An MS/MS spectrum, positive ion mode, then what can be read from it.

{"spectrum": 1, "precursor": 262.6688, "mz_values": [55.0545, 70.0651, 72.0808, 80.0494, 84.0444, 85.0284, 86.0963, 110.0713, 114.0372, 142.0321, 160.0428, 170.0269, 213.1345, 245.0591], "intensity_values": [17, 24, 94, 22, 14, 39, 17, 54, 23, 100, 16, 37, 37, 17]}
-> Fragments with one fitting formula: 55.0545 C4H7+. It comes off at 1.4 min.

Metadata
Source: Mus musculus
MS platform: Q Exactive
Dataset: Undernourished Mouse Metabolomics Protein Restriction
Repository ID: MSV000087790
